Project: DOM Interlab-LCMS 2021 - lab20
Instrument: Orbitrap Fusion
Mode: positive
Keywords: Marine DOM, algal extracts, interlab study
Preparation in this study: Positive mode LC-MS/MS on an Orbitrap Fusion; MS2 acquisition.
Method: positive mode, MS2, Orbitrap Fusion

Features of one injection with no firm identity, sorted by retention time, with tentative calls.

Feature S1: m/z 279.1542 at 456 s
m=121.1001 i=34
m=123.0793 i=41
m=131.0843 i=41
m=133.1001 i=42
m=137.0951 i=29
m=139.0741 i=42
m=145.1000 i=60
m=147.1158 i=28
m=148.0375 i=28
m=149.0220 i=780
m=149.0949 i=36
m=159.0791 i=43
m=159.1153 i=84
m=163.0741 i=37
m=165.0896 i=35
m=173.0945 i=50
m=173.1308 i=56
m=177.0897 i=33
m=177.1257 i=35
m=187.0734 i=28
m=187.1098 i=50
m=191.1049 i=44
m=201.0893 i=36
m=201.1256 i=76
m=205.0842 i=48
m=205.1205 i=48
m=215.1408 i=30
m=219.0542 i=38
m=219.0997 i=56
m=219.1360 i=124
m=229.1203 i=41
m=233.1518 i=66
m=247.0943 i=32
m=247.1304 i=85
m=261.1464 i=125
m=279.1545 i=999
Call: By mass alone: 139.0741 C8H11O2+, 123.0793 C8H11O+. Candidate ion formulas, none certain: C14H24NaO4+ (75% of fragment height). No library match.

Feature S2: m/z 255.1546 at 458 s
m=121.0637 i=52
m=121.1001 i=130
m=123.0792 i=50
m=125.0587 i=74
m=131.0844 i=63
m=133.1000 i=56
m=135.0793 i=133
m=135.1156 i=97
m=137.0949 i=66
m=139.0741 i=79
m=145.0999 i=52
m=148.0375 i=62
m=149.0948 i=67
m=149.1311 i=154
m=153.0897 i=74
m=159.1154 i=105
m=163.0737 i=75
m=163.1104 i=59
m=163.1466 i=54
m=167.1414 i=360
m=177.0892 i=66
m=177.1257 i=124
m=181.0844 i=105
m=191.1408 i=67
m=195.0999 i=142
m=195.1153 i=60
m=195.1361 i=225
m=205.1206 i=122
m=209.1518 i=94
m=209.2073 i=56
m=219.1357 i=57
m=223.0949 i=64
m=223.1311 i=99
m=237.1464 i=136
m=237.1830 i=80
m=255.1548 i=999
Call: No confident formula. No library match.

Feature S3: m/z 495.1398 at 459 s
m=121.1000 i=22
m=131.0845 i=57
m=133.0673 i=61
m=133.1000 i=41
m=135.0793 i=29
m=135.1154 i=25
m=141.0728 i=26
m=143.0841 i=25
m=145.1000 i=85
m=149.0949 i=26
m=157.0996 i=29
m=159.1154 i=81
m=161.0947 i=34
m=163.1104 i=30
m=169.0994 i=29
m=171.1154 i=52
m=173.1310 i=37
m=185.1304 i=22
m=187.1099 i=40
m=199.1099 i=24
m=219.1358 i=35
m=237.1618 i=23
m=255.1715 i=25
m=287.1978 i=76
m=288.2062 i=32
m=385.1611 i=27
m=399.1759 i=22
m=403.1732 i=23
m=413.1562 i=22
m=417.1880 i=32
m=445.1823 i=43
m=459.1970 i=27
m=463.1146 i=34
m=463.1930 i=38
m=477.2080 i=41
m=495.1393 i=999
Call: By mass alone: 173.1310 C13H17+, 171.1154 C13H15+, 169.0994 C13H13+, 163.1104 C11H15O+, 159.1154 C12H15+, 157.0996 C12H13+, 149.0949 C10H13O+, 145.1000 C11H13+, 143.0841 C11H11+, 135.1154 C10H15+, 135.0793 C9H11O+, 133.1000 C10H13+, 131.0845 C10H11+, 121.1000 C9H13+. Candidate ion formulas, none certain: C22H27N2O9S+ (73% of fragment height). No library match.

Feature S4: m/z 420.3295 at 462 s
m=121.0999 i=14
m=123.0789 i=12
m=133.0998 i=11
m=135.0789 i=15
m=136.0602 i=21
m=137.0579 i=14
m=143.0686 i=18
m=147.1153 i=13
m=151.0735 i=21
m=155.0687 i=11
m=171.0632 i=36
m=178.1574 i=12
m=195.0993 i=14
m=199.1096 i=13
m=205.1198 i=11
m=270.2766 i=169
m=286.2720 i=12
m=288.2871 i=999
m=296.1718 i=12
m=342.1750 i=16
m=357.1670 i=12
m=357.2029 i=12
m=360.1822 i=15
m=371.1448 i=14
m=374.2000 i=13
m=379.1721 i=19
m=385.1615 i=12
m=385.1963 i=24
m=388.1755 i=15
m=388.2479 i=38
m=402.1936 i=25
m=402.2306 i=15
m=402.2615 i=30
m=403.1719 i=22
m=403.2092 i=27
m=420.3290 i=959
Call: Neutral losses: C5H8O4 to 288.2871. Candidate ion formulas, none certain: C22H46NO6+ (52% of fragment height). Under C22H46NO6+: main product ions: 288.2871 C17H38NO2+, 270.2766 C17H36NO+. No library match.

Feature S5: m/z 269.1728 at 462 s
m=121.0638 i=248 [C8H9O+]
m=121.1002 i=586 [C9H13+]
m=123.0795 i=250 [C8H11O+]
m=125.0586 i=305 [C7H9O2+]
m=131.0845 i=384 [C10H11+]
m=133.1001 i=250 [C10H13+]
m=135.0793 i=524 [C9H11O+]
m=135.1157 i=282 [C10H15+]
m=145.0998 i=234 [C11H13+]
m=149.0948 i=551 [C10H13O+]
m=149.1311 i=271 [C11H17+]
m=153.0894 i=261 [C9H13O2+]
m=159.1153 i=251 [C12H15+]
m=163.0738 i=250
m=163.1103 i=283 [C11H15O+]
m=163.1467 i=465 [C12H19+]
m=167.1414 i=386 [C11H19O+]
m=173.1310 i=559 [C13H17+ loss of C2H8O4]
m=177.0895 i=620
m=181.1571 i=985 [C12H21O+ loss of C3H4O3]
m=191.1050 i=353 [C12H15O2+ loss of C3H10O2]
m=191.1415 i=575 [C13H19O+ loss of C2H6O3]
m=195.0999 i=341 [C11H15O3+ loss of C4H10O]
m=209.0940 i=519
m=209.1152 i=514 [C12H17O3+ loss of C3H8O]
m=209.1306 i=318
m=209.1516 i=672 [C13H21O2+ loss of C2H4O2]
m=219.1359 i=548 [C14H19O2+ loss of CH6O2]
m=223.1464 i=214
m=228.2302 i=394
m=233.1518 i=289 [C15H21O2+ loss of 2 H2O]
m=237.1099 i=415
m=237.1463 i=999 [C14H21O3+ loss of CH4O]
m=251.1623 i=410 [C15H23O3+ loss of H2O]
m=255.1570 i=995 [C14H23O4+ loss of CH2]
m=269.1714 i=307 [C15H25O4+ precursor]
Call: C15H25O4+; most likely C15H24O4 as [M+H]+. No structure assigned. Estimated probability 0.89.

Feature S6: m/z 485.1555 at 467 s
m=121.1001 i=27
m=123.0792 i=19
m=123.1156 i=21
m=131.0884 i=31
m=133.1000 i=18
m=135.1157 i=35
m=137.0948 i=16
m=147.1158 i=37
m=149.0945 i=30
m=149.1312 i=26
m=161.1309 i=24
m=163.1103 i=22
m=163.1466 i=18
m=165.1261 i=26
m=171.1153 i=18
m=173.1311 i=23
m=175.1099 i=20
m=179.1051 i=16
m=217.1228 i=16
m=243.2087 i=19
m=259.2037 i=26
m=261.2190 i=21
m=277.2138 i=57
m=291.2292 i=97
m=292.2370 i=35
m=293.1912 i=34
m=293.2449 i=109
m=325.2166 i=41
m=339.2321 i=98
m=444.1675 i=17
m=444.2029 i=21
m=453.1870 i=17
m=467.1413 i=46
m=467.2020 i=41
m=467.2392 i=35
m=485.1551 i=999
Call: By mass alone: 173.1311 C13H17+, 171.1153 C13H15+, 165.1261 C11H17O+, 163.1466 C12H19+, 163.1103 C11H15O+, 161.1309 C12H17+, 149.1312 C11H17+, 149.0945 C10H13O+, 147.1158 C11H15+, 137.0948 C9H13O+, 135.1157 C10H15+, 133.1000 C10H13+, 123.1156 C9H15+, 123.0792 C8H11O+, 121.1001 C9H13+. No confident formula. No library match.

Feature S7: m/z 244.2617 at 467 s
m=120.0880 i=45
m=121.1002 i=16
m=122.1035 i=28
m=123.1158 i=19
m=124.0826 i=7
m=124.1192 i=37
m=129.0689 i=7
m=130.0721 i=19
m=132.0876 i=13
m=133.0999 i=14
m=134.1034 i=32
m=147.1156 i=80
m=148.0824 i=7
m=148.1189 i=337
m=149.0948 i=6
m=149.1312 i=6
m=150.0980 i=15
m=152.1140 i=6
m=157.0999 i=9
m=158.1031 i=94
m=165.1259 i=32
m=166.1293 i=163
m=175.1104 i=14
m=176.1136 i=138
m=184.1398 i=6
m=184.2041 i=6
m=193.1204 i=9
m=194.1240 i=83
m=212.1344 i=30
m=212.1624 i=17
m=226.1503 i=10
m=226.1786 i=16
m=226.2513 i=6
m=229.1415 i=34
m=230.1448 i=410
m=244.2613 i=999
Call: Tentative composition C15H34NO+. Some main peaks are unassigned, so the spectrum may be mixed.

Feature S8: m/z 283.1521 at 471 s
m=121.1001 i=192 [C9H13+]
m=129.0534 i=150 [C6H9O3+]
m=131.0845 i=200 [C10H11+]
m=135.1158 i=142 [C10H15+]
m=139.0741 i=147 [C8H11O2+]
m=145.1000 i=267 [C11H13+]
m=147.1156 i=138 [C11H15+]
m=149.0219 i=157 [C8H5O3+]
m=149.0948 i=191 [C10H13O+]
m=159.0790 i=155
m=159.1154 i=135 [C12H15+]
m=163.0740 i=131 [C10H11O2+]
m=163.1102 i=186 [C11H15O+]
m=173.0945 i=440 [C12H13O+]
m=177.0003 i=137
m=177.0893 i=187 [C11H13O2+]
m=186.0057 i=999
m=191.0686 i=135
m=191.1049 i=407 [C12H15O2+ loss of C3H8O3]
m=195.0108 i=537
m=201.0892 i=334 [C13H13O2+ loss of C2H10O3]
m=205.1205 i=209 [C13H17O2+ loss of C2H6O3]
m=209.0212 i=350
m=214.0368 i=137
m=219.0996 i=328 [C13H15O3+ loss of C2H8O2]
m=223.1099 i=138
m=223.1311 i=220 [C13H19O3+ loss of C2H4O2]
m=223.1463 i=137
m=233.1153 i=193 [C14H17O3+ loss of CH6O2]
m=237.1828 i=387
m=246.0576 i=170
m=247.1672 i=176
m=251.1249 i=208 [C14H19O4+ loss of CH4O]
m=251.1623 i=160
m=255.1351 i=191
m=265.1774 i=201
Call: Tentative composition C15H23O5+. Estimated probability 0.84.

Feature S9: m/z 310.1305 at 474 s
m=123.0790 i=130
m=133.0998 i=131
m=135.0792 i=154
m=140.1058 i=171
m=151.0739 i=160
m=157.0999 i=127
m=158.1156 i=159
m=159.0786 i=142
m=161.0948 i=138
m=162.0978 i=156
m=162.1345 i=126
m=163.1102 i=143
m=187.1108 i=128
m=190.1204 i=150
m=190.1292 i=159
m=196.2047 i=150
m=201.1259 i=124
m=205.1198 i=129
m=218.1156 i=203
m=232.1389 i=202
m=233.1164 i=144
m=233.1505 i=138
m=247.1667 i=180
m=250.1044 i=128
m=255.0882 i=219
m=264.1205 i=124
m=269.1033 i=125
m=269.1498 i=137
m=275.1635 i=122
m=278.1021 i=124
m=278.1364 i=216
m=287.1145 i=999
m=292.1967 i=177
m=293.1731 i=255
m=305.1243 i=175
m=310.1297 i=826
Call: By mass alone: 163.1102 C11H15O+, 159.0786 C11H11O+, 157.0999 C12H13+, 140.1058 C8H14NO+, 135.0792 C9H11O+, 133.0998 C10H13+, 123.0790 C8H11O+. No confident formula. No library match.

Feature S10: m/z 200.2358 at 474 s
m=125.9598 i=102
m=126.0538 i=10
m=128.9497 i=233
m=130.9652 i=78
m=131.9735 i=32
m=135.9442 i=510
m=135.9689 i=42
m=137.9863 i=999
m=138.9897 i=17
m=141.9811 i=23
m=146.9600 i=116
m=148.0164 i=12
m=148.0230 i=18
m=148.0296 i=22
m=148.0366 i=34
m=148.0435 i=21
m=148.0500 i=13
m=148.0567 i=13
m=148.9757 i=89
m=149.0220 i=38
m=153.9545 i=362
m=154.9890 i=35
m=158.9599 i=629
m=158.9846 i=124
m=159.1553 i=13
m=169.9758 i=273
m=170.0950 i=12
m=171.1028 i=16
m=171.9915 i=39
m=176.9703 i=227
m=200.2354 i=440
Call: Likely inorganic or metal-containing ion. Estimated probability 0.80.

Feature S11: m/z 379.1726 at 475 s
m=159.1154 i=101 [C12H15+]
m=171.1151 i=95 [C13H15+]
m=185.0944 i=98 [C13H13O+]
m=185.1305 i=103 [C14H17+]
m=199.1096 i=129 [C14H15O+]
m=213.1254 i=107 [C15H17O+]
m=217.1203 i=119 [C14H17O2+]
m=227.1043 i=136 [C15H15O2+]
m=227.1408 i=108 [C16H19O+]
m=241.1200 i=182 [C16H17O2+]
m=245.1152 i=121 [C15H17O3+]
m=255.1363 i=150 [C17H19O2+]
m=259.1306 i=151 [C16H19O3+]
m=269.1154 i=122 [C17H17O3+]
m=269.1508 i=129 [C18H21O2+]
m=273.1101 i=105 [C16H17O4+]
m=273.1461 i=155 [C17H21O3+]
m=273.1832 i=100 [C18H25O2+]
m=283.1307 i=104 [C18H19O3+ loss of C2H8O4]
m=283.1671 i=170 [C19H23O2+ loss of CH4O5]
m=287.1248 i=173 [C17H19O4+ loss of C3H8O3]
m=287.1615 i=104 [C18H23O3+ loss of C2H4O4]
m=301.1407 i=178 [C18H21O4+ loss of C2H6O3]
m=301.1769 i=202 [C19H25O3+ loss of CH2O4]
m=305.1358 i=108 [C17H21O5+ loss of C3H6O2]
m=315.1579 i=112
m=319.1504 i=187 [C18H23O5+ loss of C2H4O2]
m=329.1362 i=133 [C19H21O5+ loss of CH6O2]
m=329.1718 i=158
m=333.1660 i=106 [C19H25O5+ loss of CH2O2]
m=343.1871 i=146
m=347.1451 i=196 [C19H23O6+ loss of CH4O]
m=347.1818 i=213
m=361.1604 i=147 [C20H25O6+ loss of H2O]
m=361.1977 i=267
m=379.1704 i=999 [C20H27O7+ precursor]
Call: C20H27O7+; most likely C20H26O7 as [M+H]+. No structure assigned. Estimated probability 0.84.

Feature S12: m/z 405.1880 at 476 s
m=159.1155 i=54 [C12H15+]
m=171.1153 i=67 [C13H15+]
m=253.1200 i=71 [C17H17O2+]
m=257.1151 i=56 [C16H17O3+]
m=257.1508 i=67 [C17H21O2+]
m=267.1358 i=105 [C18H19O2+]
m=271.1298 i=73 [C17H19O3+]
m=281.1148 i=55
m=281.1515 i=59 [C19H21O2+]
m=285.1460 i=104 [C18H21O3+]
m=285.1827 i=55 [C19H25O2+]
m=295.1301 i=78 [C19H19O3+]
m=295.1665 i=56 [C20H23O2+]
m=299.1609 i=77 [C19H23O3+]
m=309.1466 i=57 [C20H21O3+ loss of C2H8O4]
m=309.1817 i=57 [C21H25O2+ loss of CH4O5]
m=313.1414 i=78 [C19H21O4+ loss of C3H8O3]
m=313.1762 i=73 [C20H25O3+ loss of C2H4O4]
m=327.1559 i=129 [C20H23O4+ loss of C2H6O3]
m=327.1913 i=86
m=331.1511 i=63 [C19H23O5+ loss of C3H6O2]
m=341.1360 i=59 [C20H21O5+ loss of C2H8O2]
m=341.1713 i=64 [C21H25O4+ loss of CH2O2 + H2O]
m=341.2083 i=67
m=345.1662 i=121 [C20H25O5+ loss of C2H4O2]
m=345.2027 i=69
m=355.1507 i=86 [C21H23O5+ loss of CH6O2]
m=355.1884 i=98
m=359.1828 i=65 [C21H27O5+ loss of CH2O2]
m=359.2189 i=56
m=369.2026 i=95
m=373.1610 i=162 [C21H25O6+ loss of CH4O]
m=373.1977 i=82
m=387.1771 i=175 [C22H27O6+ loss of H2O]
m=387.2136 i=159
m=405.1857 i=999 [C22H29O7+ precursor]
Call: C22H29O7+; most likely C22H28O7 as [M+H]+. No structure assigned. Estimated probability 0.86.

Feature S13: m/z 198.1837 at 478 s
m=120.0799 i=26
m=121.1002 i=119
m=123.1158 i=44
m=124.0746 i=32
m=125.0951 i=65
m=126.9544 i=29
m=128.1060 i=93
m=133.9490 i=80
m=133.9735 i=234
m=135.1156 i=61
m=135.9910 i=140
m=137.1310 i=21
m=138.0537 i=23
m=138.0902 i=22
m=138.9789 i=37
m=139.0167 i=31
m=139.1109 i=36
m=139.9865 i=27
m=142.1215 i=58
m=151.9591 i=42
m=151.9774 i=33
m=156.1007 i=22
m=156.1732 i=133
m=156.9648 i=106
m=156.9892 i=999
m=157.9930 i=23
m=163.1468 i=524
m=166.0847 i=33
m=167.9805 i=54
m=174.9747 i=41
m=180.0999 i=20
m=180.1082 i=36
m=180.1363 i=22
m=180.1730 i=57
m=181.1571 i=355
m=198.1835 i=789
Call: Tentative composition C12H24NO+. May be an in-source fragment.

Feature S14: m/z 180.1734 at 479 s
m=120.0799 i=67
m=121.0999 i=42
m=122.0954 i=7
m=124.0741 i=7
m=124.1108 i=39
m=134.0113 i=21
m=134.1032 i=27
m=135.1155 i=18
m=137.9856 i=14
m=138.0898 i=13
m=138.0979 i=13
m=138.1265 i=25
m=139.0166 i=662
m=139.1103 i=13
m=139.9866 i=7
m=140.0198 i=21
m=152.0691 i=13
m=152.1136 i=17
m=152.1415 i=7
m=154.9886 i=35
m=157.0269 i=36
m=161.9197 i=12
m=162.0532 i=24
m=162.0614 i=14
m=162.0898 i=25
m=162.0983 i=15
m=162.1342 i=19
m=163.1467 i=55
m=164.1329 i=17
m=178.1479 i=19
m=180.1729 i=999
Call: Tentative composition C12H22N+. This ion alone may not settle the call.

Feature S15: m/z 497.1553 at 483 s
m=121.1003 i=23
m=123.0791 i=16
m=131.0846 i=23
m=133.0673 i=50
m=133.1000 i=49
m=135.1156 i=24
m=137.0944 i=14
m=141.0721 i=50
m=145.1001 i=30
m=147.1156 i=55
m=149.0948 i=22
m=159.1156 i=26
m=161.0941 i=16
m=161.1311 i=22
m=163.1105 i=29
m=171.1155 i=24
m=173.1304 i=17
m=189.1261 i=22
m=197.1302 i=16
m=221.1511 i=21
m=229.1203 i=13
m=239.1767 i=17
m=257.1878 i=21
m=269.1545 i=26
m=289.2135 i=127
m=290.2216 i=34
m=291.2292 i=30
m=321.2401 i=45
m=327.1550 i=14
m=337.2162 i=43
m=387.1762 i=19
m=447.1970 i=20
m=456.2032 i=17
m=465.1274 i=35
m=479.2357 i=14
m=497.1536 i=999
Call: Neutral losses: CH4O to 465.1274. By mass alone: 171.1155 C13H15+, 163.1105 C11H15O+, 161.1311 C12H17+, 159.1156 C12H15+, 149.0948 C10H13O+, 147.1156 C11H15+, 145.1001 C11H13+, 137.0944 C9H13O+, 135.1156 C10H15+, 133.1000 C10H13+, 131.0846 C10H11+, 123.0791 C8H11O+, 121.1003 C9H13+. No confident formula. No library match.

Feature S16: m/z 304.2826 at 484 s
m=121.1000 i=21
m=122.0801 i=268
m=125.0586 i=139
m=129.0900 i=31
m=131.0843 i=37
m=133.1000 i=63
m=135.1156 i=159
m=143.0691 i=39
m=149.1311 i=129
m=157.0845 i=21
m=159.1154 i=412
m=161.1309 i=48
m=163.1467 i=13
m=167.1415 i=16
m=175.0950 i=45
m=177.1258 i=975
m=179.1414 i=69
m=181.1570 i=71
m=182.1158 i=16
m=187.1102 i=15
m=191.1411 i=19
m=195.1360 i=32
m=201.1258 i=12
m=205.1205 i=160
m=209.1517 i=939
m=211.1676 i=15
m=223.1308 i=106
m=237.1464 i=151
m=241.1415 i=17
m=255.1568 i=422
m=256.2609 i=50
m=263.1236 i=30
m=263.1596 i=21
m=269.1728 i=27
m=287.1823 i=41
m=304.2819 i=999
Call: Tentative composition C17H38NO3+. This spectrum alone may not be enough to confirm it. Some main peaks are unassigned, so the spectrum may be mixed.
